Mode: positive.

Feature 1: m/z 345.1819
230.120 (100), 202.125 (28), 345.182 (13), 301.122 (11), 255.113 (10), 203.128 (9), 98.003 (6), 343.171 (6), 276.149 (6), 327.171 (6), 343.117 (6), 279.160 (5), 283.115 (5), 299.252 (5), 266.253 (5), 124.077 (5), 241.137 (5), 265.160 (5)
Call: C19H25N2O4+; most likely C19H24N2O4 as [M+H]+. No structure assigned. (p = 0.83). tR 3.9 min.
Assigned peaks: m/z 345.182 C19H25N2O4+ (precursor) | m/z 327.171 C19H23N2O3+ (H2O lost) | m/z 279.160 C16H23O4+ (C3H2N2 lost) | m/z 255.113 C15H15N2O2+ (C4H10O2 lost) | m/z 230.120 C14H16NO2+ | m/z 124.077 C7H10NO+

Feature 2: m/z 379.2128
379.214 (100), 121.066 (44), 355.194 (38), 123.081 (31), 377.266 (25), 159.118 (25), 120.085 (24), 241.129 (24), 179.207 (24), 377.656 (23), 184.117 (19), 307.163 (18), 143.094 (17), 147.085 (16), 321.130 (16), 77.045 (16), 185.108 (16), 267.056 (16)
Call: Tentative composition C21H31O6+. This scan alone may not settle the call. Much of the strong signal is not assigned to this ion. tR 3.4 min.

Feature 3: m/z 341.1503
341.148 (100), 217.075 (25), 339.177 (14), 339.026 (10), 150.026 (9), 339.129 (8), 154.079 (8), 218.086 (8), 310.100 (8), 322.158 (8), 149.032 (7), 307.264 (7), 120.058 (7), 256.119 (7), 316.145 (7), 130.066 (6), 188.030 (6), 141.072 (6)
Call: Tentative composition C17H22N2NaO4+. Another ion of the same compound would help confirm this. tR 3.6 min.

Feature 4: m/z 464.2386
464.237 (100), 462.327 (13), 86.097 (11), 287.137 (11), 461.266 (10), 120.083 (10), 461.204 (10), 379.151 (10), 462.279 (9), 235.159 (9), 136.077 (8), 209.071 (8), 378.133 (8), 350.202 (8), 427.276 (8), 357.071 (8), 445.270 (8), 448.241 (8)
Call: Composition C21H35N3NaO7+; not identified further. Another ion of the same compound would help confirm this. tR 3.4 min.

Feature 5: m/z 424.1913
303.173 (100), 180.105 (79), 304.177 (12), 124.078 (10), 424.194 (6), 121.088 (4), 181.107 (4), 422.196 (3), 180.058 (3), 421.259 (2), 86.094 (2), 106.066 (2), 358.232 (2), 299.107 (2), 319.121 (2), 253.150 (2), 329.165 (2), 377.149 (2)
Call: Not annotated. tR 3.3 min.

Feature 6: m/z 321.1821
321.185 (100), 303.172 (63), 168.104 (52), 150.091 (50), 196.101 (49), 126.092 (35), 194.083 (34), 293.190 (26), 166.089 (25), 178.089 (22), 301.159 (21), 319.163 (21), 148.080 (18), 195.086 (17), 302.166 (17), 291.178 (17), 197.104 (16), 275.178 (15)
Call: Losses from the precursor: H2O to 303.172, CH2O2 to 275.178. tR 3.8 min.

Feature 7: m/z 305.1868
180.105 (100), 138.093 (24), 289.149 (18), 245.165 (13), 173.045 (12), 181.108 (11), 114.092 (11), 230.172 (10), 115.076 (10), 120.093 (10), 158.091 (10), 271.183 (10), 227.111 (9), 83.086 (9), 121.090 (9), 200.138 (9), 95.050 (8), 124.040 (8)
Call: Losses from the precursor: C2H4O2 to 245.165. Fragments with one fitting formula: 138.093 C8H12NO+, 83.086 C6H11+. tR 3.5 min.

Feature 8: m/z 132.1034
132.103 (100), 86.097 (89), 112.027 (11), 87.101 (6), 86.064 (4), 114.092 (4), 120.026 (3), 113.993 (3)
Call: [M+H]+ of C6H13NO2; a weak lead is Leucine, CC(C)CC(N)C(=O)O or something close to it. Class: Carboxylic acids and derivatives. (p = 0.59). tR 3.8 min.
Assigned peaks: m/z 132.103 C6H14NO2+ (precursor) | m/z 86.097 C5H12N+ (CH2O2 lost)
Ranked candidates for C6H13NO2 [M+H]+: 59% Leucine, CC(C)CC(N)C(=O)O | 9% Isoleucine, CCC(C)C(N)C(=O)O | 32% none of these

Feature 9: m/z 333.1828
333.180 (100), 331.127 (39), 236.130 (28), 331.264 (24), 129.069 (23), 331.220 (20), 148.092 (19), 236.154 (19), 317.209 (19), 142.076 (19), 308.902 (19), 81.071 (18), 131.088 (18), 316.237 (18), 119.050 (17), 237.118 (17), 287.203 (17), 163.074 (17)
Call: Tentative composition C16H26N2NaO4+. This scan alone may not settle the call. tR 3.7 min.

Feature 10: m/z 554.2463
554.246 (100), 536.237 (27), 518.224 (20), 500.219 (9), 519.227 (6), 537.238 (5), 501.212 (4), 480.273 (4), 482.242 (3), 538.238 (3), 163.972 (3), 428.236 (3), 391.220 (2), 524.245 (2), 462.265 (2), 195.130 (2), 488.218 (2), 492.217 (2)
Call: Losses from the precursor: H2O to 536.237, 2 H2O to 518.224. tR 3.9 min.

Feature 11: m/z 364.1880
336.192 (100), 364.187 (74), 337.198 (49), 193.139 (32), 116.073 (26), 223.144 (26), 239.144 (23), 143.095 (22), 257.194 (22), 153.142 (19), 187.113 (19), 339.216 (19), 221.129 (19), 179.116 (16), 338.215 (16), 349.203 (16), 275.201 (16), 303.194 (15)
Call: Tentative composition C18H26N3O5+. This scan alone may not settle the call. (p = 0.90). tR 3.6 min.
Assigned peaks: m/z 364.187 C18H26N3O5+ (precursor) | m/z 336.192 C17H26N3O4+ (CO lost) | m/z 239.144 C17H19O+ | m/z 223.144 C12H19N2O2+ | m/z 221.129 C12H17N2O2+ | m/z 187.113 C13H15O+

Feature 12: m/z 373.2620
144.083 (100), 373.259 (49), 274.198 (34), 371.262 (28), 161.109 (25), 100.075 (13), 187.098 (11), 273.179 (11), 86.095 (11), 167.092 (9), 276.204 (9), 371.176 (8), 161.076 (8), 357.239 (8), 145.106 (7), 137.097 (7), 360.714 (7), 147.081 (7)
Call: Fragments with one fitting formula: 137.097 C9H13O+, 86.095 C5H12N+. tR 3.7 min.

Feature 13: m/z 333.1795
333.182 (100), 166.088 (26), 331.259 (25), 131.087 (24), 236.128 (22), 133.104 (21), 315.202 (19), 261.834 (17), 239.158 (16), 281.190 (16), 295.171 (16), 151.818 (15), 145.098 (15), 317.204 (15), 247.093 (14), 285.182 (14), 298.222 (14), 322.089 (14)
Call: Tentative composition C16H26N2NaO4+. This scan alone may not settle the call. tR 3.7 min.

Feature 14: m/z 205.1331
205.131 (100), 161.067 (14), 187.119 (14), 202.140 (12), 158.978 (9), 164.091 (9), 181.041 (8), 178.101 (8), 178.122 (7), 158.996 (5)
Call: Tentative composition C10H18N2NaO+. This scan alone may not settle the call. (p = 0.81). tR 3.5 min.
Assigned peaks: m/z 205.131 C10H18N2NaO+ (precursor) | m/z 187.119 C10H16N2Na+ (H2O lost) | m/z 178.122 C9H17NNaO+ (HCN lost) | m/z 161.067 C7H10N2NaO+ (C3H8 lost)

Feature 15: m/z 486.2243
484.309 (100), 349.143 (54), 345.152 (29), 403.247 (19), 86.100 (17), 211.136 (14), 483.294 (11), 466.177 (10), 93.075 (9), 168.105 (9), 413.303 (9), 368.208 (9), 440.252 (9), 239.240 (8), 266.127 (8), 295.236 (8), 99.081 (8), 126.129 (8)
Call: Tentative composition C22H36N3O7S+. Another ion of the same compound would help confirm this. tR 3.8 min.

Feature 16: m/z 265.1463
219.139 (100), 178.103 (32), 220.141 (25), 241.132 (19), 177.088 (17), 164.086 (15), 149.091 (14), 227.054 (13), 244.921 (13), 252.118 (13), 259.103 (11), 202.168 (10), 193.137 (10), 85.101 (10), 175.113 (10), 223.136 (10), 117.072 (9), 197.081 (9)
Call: Tentative composition C15H21O4+. This scan alone may not settle the call. Much of the strong signal is not assigned to this ion. tR 3.3 min.

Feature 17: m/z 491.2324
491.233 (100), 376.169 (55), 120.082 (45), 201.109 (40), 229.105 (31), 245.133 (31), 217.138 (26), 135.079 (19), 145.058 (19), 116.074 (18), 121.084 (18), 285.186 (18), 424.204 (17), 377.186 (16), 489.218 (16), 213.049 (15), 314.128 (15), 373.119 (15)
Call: Tentative composition C24H35N4O5S+. This scan alone may not settle the call. (p = 0.73). tR 3.4 min.
Assigned peaks: m/z 491.233 C24H35N4O5S+ (precursor) | m/z 376.169 C19H26N3O3S+ | m/z 373.119 C19H21N2O4S+ | m/z 217.138 C10H21N2OS+ | m/z 120.082 C8H10N+

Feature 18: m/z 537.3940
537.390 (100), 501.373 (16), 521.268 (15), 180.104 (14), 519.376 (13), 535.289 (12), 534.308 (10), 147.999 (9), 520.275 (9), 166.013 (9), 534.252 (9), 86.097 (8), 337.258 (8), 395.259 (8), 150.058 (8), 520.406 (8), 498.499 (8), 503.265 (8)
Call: Tentative composition C30H53N2O6+. This scan alone may not settle the call. tR 3.8 min.

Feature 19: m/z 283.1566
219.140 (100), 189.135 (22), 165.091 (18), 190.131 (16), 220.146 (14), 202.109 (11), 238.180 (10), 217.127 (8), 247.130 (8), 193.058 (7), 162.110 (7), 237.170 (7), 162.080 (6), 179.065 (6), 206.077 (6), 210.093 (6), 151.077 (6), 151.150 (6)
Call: Tentative composition C15H23O5+. (p = 0.68). tR 3.3 min.
Assigned peaks: m/z 219.140 C14H19O2+ (CH2O2 + H2O lost) | m/z 165.091 C10H13O2+
Ranked candidates for C15H22O5 [M+H]+: 26% artemisinin, CC1CCC2C(C)C(=O)OC3OC4(C)CCC1C32OO4 | 74% none of these

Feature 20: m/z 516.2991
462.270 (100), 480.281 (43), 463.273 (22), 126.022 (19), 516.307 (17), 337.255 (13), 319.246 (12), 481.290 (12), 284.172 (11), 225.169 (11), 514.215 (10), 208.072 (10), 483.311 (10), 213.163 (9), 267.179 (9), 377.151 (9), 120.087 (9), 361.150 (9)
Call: [M+H]+ of C26H45NO7S; a weak lead is Taurocholic acid, CC(CCC(=O)NCCS(=O)(=O)O)C1CCC2C3C(O)CC4CC(O)CCC4(C)C3CC(O)C12C or something close to it. Class: Steroids and steroid derivatives. (p = 0.68). tR 3.8 min.
Assigned peaks: m/z 480.281 C26H42NO5S+ (2 H2O lost) | m/z 462.270 C26H40NO4S+ (3 H2O lost) | m/z 284.172 C11H26NO7+ | m/z 213.163 C16H21+ | m/z 126.022 C2H8NO3S+
Ranked candidates for C26H45NO7S [M+H]+: 7% taurohyocholic acid, CC(CCC(=O)NCCS(=O)(=O)O)C1CCC2C3C(O)C(O)C4CC(O)CCC4(C)C3CCC12C | 6% CC(CCC(=O)NCCS(=O)(=O)O)C1CCC2C3(O)CCC4CC(O)CCC4(C)C3CC(O)C12C | 5% Taurocholic acid, CC(CCC(=O)NCCS(=O)(=O)O)C1CCC2C3C(O)CC4CC(O)CCC4(C)C3CC(O)C12C | 82% none of these

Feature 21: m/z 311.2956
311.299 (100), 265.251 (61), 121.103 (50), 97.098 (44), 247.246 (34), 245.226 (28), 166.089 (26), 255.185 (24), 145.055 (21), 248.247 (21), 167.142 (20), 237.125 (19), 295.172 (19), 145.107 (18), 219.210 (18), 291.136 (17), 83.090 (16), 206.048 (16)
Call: Losses from the precursor: C2H6O to 265.251. tR 3.5 min.

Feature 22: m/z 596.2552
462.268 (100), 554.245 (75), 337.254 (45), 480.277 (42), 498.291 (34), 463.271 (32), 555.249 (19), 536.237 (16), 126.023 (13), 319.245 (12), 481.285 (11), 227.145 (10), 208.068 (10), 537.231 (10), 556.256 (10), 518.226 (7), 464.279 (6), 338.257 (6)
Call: [M+H]+ of C26H45NO10S2; a weak lead is 3-Sulfocholyltaurine, CC(CCC(=O)NCCS(=O)(=O)O)C1CCC2C3C(O)CC4CC(OS(=O)(=O)O)CCC4(C)C3CC(O)C12C or something close to it. Class: Steroids and steroid derivatives. (p = 0.51). tR 3.9 min.
Assigned peaks: m/z 554.245 C24H44NO9S2+ (C2H2O lost) | m/z 536.237 C24H42NO8S2+ (C2H4O2 lost) | m/z 518.226 C24H40NO7S2+ (C2H6O3 lost) | m/z 498.291 C26H44NO6S+ (H2O4S lost) | m/z 481.285 C23H45O8S+ | m/z 227.145 C13H23OS+ | m/z 126.023 C2H8NO3S+
Ranked candidates for C26H45NO10S2 [M+H]+: 19% 3-Sulfocholyltaurine, CC(CCC(=O)NCCS(=O)(=O)O)C1CCC2C3C(O)CC4CC(OS(=O)(=O)O)CCC4(C)C3CC(O)C12C | 81% none of these

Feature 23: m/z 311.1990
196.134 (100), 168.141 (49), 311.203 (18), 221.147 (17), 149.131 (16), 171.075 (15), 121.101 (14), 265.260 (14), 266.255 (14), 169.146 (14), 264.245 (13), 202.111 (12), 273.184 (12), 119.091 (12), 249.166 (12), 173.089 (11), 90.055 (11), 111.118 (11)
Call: Tentative composition C16H27N2O4+. This scan alone may not settle the call. tR 3.6 min.

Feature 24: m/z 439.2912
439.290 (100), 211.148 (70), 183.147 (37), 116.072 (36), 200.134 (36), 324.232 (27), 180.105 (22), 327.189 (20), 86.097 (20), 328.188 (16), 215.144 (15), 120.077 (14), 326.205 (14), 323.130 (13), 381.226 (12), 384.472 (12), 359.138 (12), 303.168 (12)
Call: C22H39N4O5+; most likely C22H38N4O5 as [M+H]+. No structure assigned. Class: Polypeptides. This scan alone may not settle the call. (p = 0.90). tR 3.4 min.
Assigned peaks: m/z 439.290 C22H39N4O5+ (precursor) | m/z 327.189 C16H27N2O5+ | m/z 326.205 C16H28N3O4+ | m/z 303.168 C12H23N4O5+ | m/z 215.144 C15H19O+ | m/z 211.148 C16H19+ | m/z 183.147 C10H19N2O+ | m/z 120.077 C3H10N3O2+ | m/z 116.072 C5H10NO2+ | m/z 86.097 C5H12N+

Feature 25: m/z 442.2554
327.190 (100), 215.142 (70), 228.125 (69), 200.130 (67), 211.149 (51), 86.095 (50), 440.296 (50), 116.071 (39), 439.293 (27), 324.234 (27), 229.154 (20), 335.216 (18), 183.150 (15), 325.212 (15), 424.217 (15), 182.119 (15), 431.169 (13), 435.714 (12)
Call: [M+H]+ of C21H35N3O7; a weak lead is COC(=O)CCC(=O)NC(CC(C)C)C(=O)NC(C(=O)N1CCCC1C(=O)O)C(C)C or something close to it. Class: Carboxylic acids and derivatives. (p = 0.51). tR 3.4 min.
Assigned peaks: m/z 335.216 C15H31N2O6+ | m/z 327.190 C16H27N2O5+ | m/z 325.212 C17H29N2O4+ | m/z 229.154 C11H21N2O3+ | m/z 215.142 C15H19O+ | m/z 211.149 C16H19+ | m/z 183.150 C10H19N2O+ | m/z 182.119 C10H16NO2+ | m/z 116.071 C5H10NO2+
Ranked candidates for C21H35N3O7 [M+H]+: 11% COC(=O)CCC(=O)NC(CC(C)C)C(=O)NC(C(=O)N1CCCC1C(=O)O)C(C)C | 3% CC(C)CC(NC(=O)CCCC(=O)O)C(=O)NC(C(=O)N1CCCC1C(=O)O)C(C)C (in silico) | 86% none of these

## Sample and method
Organism or sample type: Mus musculus
Mass spectrometer: maXis
Preparation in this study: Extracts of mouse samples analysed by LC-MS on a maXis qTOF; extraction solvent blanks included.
Model: MUP-uPA
Genotype: Cd8a knockout
Data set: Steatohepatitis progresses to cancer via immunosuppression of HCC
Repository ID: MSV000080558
